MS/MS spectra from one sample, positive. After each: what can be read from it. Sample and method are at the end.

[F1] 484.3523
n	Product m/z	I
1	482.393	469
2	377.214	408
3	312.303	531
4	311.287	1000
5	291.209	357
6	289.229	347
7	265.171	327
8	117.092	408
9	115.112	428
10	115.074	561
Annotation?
Low-mass fragments fit 117.092 C6H13O2+, 115.112 C7H15O+. No formula scored well. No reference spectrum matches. RT 7.9 min.

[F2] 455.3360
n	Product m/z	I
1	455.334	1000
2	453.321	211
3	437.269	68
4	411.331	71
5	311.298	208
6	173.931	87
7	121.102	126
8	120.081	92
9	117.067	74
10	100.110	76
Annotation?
Low-mass fragments fit 121.102 C9H13+, 120.081 C8H10N+. Possible markers: 120.081 (phenylalanine immonium). No formula scored well. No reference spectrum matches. RT 8.1 min.

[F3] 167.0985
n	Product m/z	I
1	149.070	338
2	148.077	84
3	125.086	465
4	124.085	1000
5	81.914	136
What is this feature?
C6H13N3NaO+; most likely C6H13N3O as [M+Na]+. No structure assigned. The selected precursor is its M+1 isotope peak. Estimated probability 0.80. RT 8.3 min.

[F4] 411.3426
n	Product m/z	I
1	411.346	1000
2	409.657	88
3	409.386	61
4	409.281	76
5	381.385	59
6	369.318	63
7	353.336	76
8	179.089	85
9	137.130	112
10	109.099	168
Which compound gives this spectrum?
No formula scored well. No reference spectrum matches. RT 8.3 min.

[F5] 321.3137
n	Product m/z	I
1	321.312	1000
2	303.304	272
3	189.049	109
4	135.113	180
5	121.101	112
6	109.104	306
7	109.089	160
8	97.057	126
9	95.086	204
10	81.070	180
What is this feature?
The ion is C22H41O+. A better scan would help confirm this. RT 8.4 min.

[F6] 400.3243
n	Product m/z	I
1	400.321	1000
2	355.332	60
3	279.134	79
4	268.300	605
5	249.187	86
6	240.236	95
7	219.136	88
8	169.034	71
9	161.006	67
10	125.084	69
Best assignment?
Formula candidates: C23H46NO2S+, score 0.12. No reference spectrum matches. RT 8.5 min.

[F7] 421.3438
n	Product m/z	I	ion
1	421.347	420	precursor
2	419.333	461
3	245.191	83	C17H25O+
4	149.023	127
5	133.098	78
6	116.993	109
7	113.022	88
8	98.984	1000
9	88.043	91
10	85.914	88
What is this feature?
Ion formula probably C28H46NaO+. Another ion of the same compound would help confirm this. Estimated probability 0.83. RT 8.7 min.

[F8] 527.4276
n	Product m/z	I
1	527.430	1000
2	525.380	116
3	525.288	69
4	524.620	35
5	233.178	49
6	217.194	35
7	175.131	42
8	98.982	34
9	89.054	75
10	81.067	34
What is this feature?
No formula scored well. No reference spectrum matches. RT 8.8 min.

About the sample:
Species: Homo sapiens
MS platform: maXis
Study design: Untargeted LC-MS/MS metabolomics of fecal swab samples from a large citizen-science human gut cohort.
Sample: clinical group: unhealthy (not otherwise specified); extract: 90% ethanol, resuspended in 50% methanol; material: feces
Title: AmericanGut3K dataset
Keywords: Fecal
